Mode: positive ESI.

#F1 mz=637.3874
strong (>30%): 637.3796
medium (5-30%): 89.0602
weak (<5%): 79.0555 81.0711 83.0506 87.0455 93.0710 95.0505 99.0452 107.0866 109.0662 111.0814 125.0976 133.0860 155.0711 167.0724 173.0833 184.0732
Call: By mass alone: 155.0711 C8H11O3+, 111.0814 C7H11O+, 89.0602 C4H9O2+. Formula: undetermined. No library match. Eluted at 3.7 min.

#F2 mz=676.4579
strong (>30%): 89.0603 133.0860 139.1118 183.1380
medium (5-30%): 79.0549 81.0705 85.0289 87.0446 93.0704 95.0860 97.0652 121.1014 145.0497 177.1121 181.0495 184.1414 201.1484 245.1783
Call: By mass alone: 121.1014 C9H13+, 97.0652 C6H9O+, 95.0860 C7H11+, 93.0704 C7H9+, 89.0603 C4H9O2+, 87.0446 C4H7O2+, 85.0289 C4H5O2+, 81.0705 C6H9+, 79.0549 C6H7+. Formula: undetermined. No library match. Eluted at 3.7 min.

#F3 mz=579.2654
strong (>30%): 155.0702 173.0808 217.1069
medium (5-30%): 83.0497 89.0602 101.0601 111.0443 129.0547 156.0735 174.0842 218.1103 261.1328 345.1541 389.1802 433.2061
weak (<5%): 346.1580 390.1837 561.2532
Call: Likely formula C26H42O14 ([M+H]+, ion C26H43O14+). Eluted at 3.8 min.
Annotated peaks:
- m/z 83.0497 C5H7O+
- m/z 89.0602 C4H9O2+
- m/z 101.0601 C5H9O2+
- m/z 111.0443 C6H7O2+
- m/z 129.0547 C6H9O3+
- m/z 155.0702 C8H11O3+
- m/z 173.0808 C8H13O4+
- m/z 217.1069 C10H17O5+
- m/z 261.1328 C12H21O6+
- m/z 345.1541 C16H25O8+
- m/z 389.1802 C18H29O9+ (loss of C8H14O5)
- m/z 433.2061 C20H33O10+ (loss of C6H10O4)
- m/z 561.2532 C26H41O13+ (loss of H2O)
Structure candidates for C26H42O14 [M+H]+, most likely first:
- 0.18 O=C(O)CCCCC(=O)OCCOCCOC(=O)CCCCC(=O)OCCOCCOC(=O)CCCCC(=O)O (in silico)
- 0.82 something else

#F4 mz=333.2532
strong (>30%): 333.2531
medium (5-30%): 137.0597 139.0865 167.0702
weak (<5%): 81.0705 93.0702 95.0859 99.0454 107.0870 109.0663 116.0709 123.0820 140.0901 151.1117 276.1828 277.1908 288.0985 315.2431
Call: Tentative composition C20H33N2O2+. Eluted at 3.8 min.
Annotated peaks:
- m/z 81.0705 C6H9+
- m/z 93.0702 C7H9+
- m/z 95.0859 C7H11+
- m/z 116.0709 C5H10NO2+
- m/z 137.0597 C8H9O2+ (loss of C12H24N2)
- m/z 139.0865 C7H11N2O+ (loss of C13H22O)
- m/z 151.1117 C10H15O+ (loss of C10H18N2O)
- m/z 277.1908 C16H25N2O2+ (loss of C4H8)
- m/z 315.2431 C20H31N2O+ (loss of H2O)
- m/z 333.2531 C20H33N2O2+ precursor

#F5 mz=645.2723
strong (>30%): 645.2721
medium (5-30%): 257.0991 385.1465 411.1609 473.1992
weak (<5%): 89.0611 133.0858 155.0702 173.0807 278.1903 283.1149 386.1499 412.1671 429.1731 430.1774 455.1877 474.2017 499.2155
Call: Likely formula C28H46O15 ([M+Na]+, ion C28H46NaO15+). This ion alone may not settle the call. Eluted at 3.8 min.
Annotated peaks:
- m/z 155.0702 C8H11O3+
- m/z 173.0807 C8H13O4+
- m/z 257.0991 C10H18NaO6+
- m/z 283.1149 C12H20NaO6+
- m/z 385.1465 C16H26NaO9+
- m/z 411.1609 C18H28NaO9+
- m/z 429.1731 C18H30NaO10+
- m/z 455.1877 C20H32NaO10+ (loss of C8H14O5)
- m/z 473.1992 C20H34NaO11+ (loss of C8H12O4)
- m/z 499.2155 C22H36NaO11+ (loss of C6H10O4)
- m/z 645.2721 C28H46NaO15+ precursor

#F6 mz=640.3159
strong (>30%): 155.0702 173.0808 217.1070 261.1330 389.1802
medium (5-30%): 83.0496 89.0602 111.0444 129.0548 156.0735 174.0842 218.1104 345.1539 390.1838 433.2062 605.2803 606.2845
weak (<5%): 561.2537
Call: Likely formula C28H46O15 ([M+NH4]+, ion C28H50NO15+). Eluted at 3.8 min.
Annotated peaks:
- m/z 83.0496 C5H7O+
- m/z 89.0602 C4H9O2+
- m/z 111.0444 C6H7O2+
- m/z 129.0548 C6H9O3+
- m/z 155.0702 C8H11O3+
- m/z 173.0808 C8H13O4+
- m/z 217.1070 C10H17O5+
- m/z 261.1330 C12H21O6+
- m/z 345.1539 C16H25O8+
- m/z 389.1802 C18H29O9+
- m/z 433.2062 C20H33O10+
- m/z 561.2537 C26H41O13+ (loss of C2H9NO2)
- m/z 605.2803 C28H45O14+ (loss of H2O + NH3)

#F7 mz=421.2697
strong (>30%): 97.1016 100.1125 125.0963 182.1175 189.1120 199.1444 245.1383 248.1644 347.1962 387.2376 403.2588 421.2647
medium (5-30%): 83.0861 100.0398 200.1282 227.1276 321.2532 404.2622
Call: Tentative composition C23H37N2O5+. Eluted at 3.9 min.
Annotated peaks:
- m/z 83.0861 C6H11+
- m/z 97.1016 C7H13+
- m/z 100.0398 C4H6NO2+
- m/z 100.1125 C6H14N+
- m/z 125.0963 C8H13O+
- m/z 182.1175 C10H16NO2+
- m/z 189.1120 C9H17O4+
- m/z 199.1444 C10H19N2O2+
- m/z 200.1282 C10H18NO3+
- m/z 227.1276 C12H19O4+ (loss of C11H18N2O)
- m/z 245.1383 C12H21O5+ (loss of C11H16N2)
- m/z 248.1644 C15H22NO2+ (loss of C8H15NO3)
- m/z 321.2532 C19H33N2O2+ (loss of C4H4O3)
- m/z 347.1962 C19H27N2O4+ (loss of C4H10O)
- m/z 403.2588 C23H35N2O4+ (loss of H2O)

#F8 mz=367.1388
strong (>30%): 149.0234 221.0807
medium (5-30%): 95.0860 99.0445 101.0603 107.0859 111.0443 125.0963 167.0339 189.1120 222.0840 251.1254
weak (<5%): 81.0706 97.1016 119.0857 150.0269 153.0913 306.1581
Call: Likely formula C18H22O8 ([M+H]+, ion C18H23O8+). Eluted at 3.9 min.
Annotated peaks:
- m/z 95.0860 C7H11+
- m/z 97.1016 C7H13+
- m/z 99.0445 C5H7O2+
- m/z 101.0603 C5H9O2+
- m/z 107.0859 C8H11+
- m/z 111.0443 C6H7O2+
- m/z 125.0963 C8H13O+
- m/z 149.0234 C8H5O3+
- m/z 153.0913 C9H13O2+
- m/z 167.0339 C8H7O4+
- m/z 189.1120 C9H17O4+ (loss of C9H6O4)
- m/z 221.0807 C12H13O4+ (loss of C6H10O4)

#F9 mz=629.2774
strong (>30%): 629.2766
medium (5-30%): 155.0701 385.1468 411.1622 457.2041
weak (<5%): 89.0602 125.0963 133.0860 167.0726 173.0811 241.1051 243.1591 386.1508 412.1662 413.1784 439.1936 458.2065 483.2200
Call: Likely formula C28H46O14 ([M+Na]+, ion C28H46NaO14+). Likely class: Carboxylic acids and derivatives. This ion alone may not settle the call. Eluted at 4.0 min.
Annotated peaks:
- m/z 89.0602 C4H9O2+
- m/z 125.0963 C8H13O+
- m/z 155.0701 C8H11O3+
- m/z 173.0811 C8H13O4+
- m/z 241.1051 C10H18NaO5+
- m/z 243.1591 C13H23O4+
- m/z 385.1468 C16H26NaO9+
- m/z 411.1622 C18H28NaO9+
- m/z 413.1784 C18H30NaO9+
- m/z 439.1936 C20H32NaO9+ (loss of C8H14O5)
- m/z 457.2041 C20H34NaO10+ (loss of C8H12O4)
- m/z 483.2200 C22H36NaO10+ (loss of C6H10O4)
- m/z 629.2766 C28H46NaO14+ precursor

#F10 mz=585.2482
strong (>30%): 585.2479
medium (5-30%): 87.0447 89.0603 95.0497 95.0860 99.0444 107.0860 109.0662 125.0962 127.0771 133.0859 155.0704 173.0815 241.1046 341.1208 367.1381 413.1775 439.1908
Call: Precursor loses C6H10O4 to 439.1908. By mass alone: 107.0860 C8H11+, 99.0444 C5H7O2+, 95.0860 C7H11+, 95.0497 C6H7O+, 89.0603 C4H9O2+, 87.0447 C4H7O2+. Formula: undetermined. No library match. Eluted at 4.0 min.

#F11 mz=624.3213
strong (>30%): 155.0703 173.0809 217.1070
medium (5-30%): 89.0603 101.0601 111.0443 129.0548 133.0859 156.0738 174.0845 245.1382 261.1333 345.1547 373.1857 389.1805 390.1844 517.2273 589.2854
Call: Likely formula C28H46O14 ([M+NH4]+, ion C28H50NO14+). Likely class: Carboxylic acids and derivatives. Eluted at 4.0 min.
Annotated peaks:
- m/z 89.0603 C4H9O2+
- m/z 101.0601 C5H9O2+
- m/z 111.0443 C6H7O2+
- m/z 129.0548 C6H9O3+
- m/z 155.0703 C8H11O3+
- m/z 173.0809 C8H13O4+
- m/z 217.1070 C10H17O5+
- m/z 245.1382 C12H21O5+
- m/z 261.1333 C12H21O6+
- m/z 345.1547 C16H25O8+
- m/z 373.1857 C18H29O8+
- m/z 389.1805 C18H29O9+
- m/z 589.2854 C28H45O13+ (loss of H2O + NH3)

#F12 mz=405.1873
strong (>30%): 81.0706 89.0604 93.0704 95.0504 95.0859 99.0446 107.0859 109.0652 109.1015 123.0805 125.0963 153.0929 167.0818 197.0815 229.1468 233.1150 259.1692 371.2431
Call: By mass alone: 167.0818 C8H11N2O2+, 125.0963 C8H13O+, 123.0805 C8H11O+, 109.1015 C8H13+, 109.0652 C7H9O+, 107.0859 C8H11+, 99.0446 C5H7O2+, 95.0859 C7H11+, 93.0704 C7H9+, 89.0604 C4H9O2+, 81.0706 C6H9+. Formula: undetermined. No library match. Eluted at 4.0 min.

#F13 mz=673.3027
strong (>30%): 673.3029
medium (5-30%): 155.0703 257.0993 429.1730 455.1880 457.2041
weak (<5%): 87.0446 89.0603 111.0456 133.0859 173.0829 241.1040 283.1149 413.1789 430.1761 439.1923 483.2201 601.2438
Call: Likely formula C30H50O15 ([M+Na]+, ion C30H50NaO15+). This ion alone may not settle the call. Eluted at 4.0 min.
Annotated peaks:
- m/z 87.0446 C4H7O2+
- m/z 89.0603 C4H9O2+
- m/z 155.0703 C8H11O3+
- m/z 241.1040 C10H18NaO5+
- m/z 257.0993 C10H18NaO6+
- m/z 283.1149 C12H20NaO6+
- m/z 429.1730 C18H30NaO10+
- m/z 439.1923 C20H32NaO9+
- m/z 455.1880 C20H32NaO10+
- m/z 457.2041 C20H34NaO10+
- m/z 483.2201 C22H36NaO10+ (loss of C8H14O5)
- m/z 673.3029 C30H50NaO15+ precursor

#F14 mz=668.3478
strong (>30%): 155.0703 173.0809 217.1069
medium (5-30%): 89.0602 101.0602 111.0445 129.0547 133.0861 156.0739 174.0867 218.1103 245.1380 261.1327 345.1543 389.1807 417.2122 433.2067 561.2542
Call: Likely formula C30H50O15 ([M+NH4]+, ion C30H54NO15+). Eluted at 4.1 min.
Annotated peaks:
- m/z 89.0602 C4H9O2+
- m/z 101.0602 C5H9O2+
- m/z 111.0445 C6H7O2+
- m/z 129.0547 C6H9O3+
- m/z 155.0703 C8H11O3+
- m/z 173.0809 C8H13O4+
- m/z 217.1069 C10H17O5+
- m/z 245.1380 C12H21O5+
- m/z 261.1327 C12H21O6+
- m/z 345.1543 C16H25O8+
- m/z 389.1807 C18H29O9+
- m/z 417.2122 C20H33O9+
- m/z 433.2067 C20H33O10+

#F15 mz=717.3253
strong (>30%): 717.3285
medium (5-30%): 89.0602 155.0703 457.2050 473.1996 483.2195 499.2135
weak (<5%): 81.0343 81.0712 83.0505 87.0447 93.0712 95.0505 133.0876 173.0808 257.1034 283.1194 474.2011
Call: By mass alone: 89.0602 C4H9O2+, 87.0447 C4H7O2+, 81.0343 C5H5O+. Formula: undetermined. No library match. Eluted at 4.1 min.

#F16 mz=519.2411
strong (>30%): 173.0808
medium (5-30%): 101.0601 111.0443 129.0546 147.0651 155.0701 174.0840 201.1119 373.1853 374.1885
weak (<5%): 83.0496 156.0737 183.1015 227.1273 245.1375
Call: Likely formula C24H38O12 ([M+H]+, ion C24H39O12+). Likely class: Carboxylic acids and derivatives. Eluted at 4.1 min.
Annotated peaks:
- m/z 101.0601 C5H9O2+
- m/z 111.0443 C6H7O2+
- m/z 129.0546 C6H9O3+
- m/z 147.0651 C6H11O4+
- m/z 155.0701 C8H11O3+
- m/z 173.0808 C8H13O4+
- m/z 201.1119 C10H17O4+
- m/z 373.1853 C18H29O8+ (loss of C6H10O4)

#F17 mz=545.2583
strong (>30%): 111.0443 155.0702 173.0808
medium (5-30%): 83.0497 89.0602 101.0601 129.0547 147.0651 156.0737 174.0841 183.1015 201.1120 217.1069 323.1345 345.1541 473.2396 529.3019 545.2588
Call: Tentative composition C26H41O12+. Eluted at 4.1 min.
Annotated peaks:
- m/z 83.0497 C5H7O+
- m/z 89.0602 C4H9O2+
- m/z 101.0601 C5H9O2+
- m/z 111.0443 C6H7O2+
- m/z 129.0547 C6H9O3+
- m/z 147.0651 C6H11O4+
- m/z 155.0702 C8H11O3+
- m/z 173.0808 C8H13O4+
- m/z 183.1015 C10H15O3+
- m/z 201.1120 C10H17O4+
- m/z 217.1069 C10H17O5+
- m/z 323.1345 C13H23O9+
- m/z 345.1541 C16H25O8+
- m/z 473.2396 C23H37O10+ (loss of C3H4O2)
- m/z 545.2588 C26H41O12+ precursor

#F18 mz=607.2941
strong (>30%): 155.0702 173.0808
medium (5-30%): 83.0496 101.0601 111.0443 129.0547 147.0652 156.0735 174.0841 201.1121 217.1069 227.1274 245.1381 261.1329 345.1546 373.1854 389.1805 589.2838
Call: Ranked ion formulas (unconfirmed): C28H47O14+ 0.67. Top candidate: [M+H]+ of C28H46O14. Assuming C28H47O14+: fragment formulas: 589.2838 C28H45O13+, 389.1805 C18H29O9+, 373.1854 C18H29O8+, 345.1546 C16H25O8+, 261.1329 C12H21O6+, 245.1381 C12H21O5+, 227.1274 C12H19O4+, 217.1069 C10H17O5+, 201.1121 C10H17O4+, 173.0808 C8H13O4+, 155.0702 C8H11O3+, 147.0652 C6H11O4+, 129.0547 C6H9O3+, 111.0443 C6H7O2+, 101.0601 C5H9O2+, 83.0496 C5H7O+. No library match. Eluted at 4.1 min.

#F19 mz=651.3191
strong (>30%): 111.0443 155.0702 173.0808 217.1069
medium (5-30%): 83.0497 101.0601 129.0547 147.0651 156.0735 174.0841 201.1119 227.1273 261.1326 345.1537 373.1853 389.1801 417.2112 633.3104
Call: Tentative composition C30H51O15+. This ion alone may not settle the call. Eluted at 4.1 min.
Annotated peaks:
- m/z 83.0497 C5H7O+
- m/z 101.0601 C5H9O2+
- m/z 111.0443 C6H7O2+
- m/z 129.0547 C6H9O3+
- m/z 147.0651 C6H11O4+
- m/z 155.0702 C8H11O3+
- m/z 173.0808 C8H13O4+
- m/z 201.1119 C10H17O4+
- m/z 217.1069 C10H17O5+
- m/z 227.1273 C12H19O4+
- m/z 261.1326 C12H21O6+
- m/z 345.1537 C16H25O8+
- m/z 373.1853 C18H29O8+
- m/z 389.1801 C18H29O9+
- m/z 417.2112 C20H33O9+
- m/z 633.3104 C30H49O14+ (loss of H2O)

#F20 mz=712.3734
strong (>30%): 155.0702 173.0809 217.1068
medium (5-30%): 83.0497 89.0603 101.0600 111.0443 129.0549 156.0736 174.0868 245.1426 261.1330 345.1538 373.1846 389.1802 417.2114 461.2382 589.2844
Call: Tentative composition C30H59NNaO16+. This ion alone may not settle the call. Eluted at 4.2 min.
Annotated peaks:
- m/z 83.0497 C5H7O+
- m/z 89.0603 C4H9O2+
- m/z 101.0600 C5H9O2+
- m/z 111.0443 C6H7O2+
- m/z 129.0549 C6H9O3+
- m/z 155.0702 C8H11O3+
- m/z 173.0809 C8H13O4+
- m/z 217.1068 C10H17O5+
- m/z 261.1330 C12H21O6+
- m/z 417.2114 C18H34NaO9+
- m/z 461.2382 C20H38NaO10+
- m/z 589.2844 C28H45O13+ (loss of C2H14NNaO3)

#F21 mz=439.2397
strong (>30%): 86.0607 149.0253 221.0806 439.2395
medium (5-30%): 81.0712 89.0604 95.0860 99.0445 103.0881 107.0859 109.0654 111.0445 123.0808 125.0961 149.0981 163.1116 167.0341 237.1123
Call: By mass alone: 123.0808 C8H11O+, 111.0445 C6H7O2+, 109.0654 C7H9O+, 107.0859 C8H11+, 99.0445 C5H7O2+, 95.0860 C7H11+, 89.0604 C4H9O2+, 86.0607 C4H8NO+. Formula: undetermined. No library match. Eluted at 4.2 min.

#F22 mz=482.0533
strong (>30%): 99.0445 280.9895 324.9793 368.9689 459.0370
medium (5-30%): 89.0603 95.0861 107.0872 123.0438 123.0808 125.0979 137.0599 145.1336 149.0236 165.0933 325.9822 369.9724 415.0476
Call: By mass alone: 123.0808 C8H11O+, 99.0445 C5H7O2+, 95.0861 C7H11+, 89.0603 C4H9O2+. Formula: undetermined. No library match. Eluted at 4.3 min.

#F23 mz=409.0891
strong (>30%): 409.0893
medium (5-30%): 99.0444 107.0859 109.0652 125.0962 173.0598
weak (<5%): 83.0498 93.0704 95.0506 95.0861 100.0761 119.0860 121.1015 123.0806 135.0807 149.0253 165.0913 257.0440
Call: The ion is C20H18NaO8+. This ion alone may not settle the call. Eluted at 4.3 min.

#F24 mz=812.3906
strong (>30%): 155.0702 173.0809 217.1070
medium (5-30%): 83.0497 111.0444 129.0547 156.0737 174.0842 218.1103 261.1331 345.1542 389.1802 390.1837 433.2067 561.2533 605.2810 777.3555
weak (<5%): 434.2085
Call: By mass alone: 129.0547 C6H9O3+, 111.0444 C6H7O2+, 83.0497 C5H7O+. Formula: undetermined. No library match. Eluted at 4.3 min.

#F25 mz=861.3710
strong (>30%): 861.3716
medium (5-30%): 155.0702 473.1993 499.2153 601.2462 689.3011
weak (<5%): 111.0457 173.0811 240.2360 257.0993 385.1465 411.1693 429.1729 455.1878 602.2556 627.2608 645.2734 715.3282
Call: Formula: undetermined. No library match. Eluted at 4.3 min.

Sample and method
Listed for the study as a whole: Homo sapiens, environmental samples
MS platform: Orbitrap (Q-Exactive)
Study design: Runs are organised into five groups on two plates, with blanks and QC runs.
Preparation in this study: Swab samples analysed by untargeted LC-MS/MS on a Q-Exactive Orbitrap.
Material: swab
Repository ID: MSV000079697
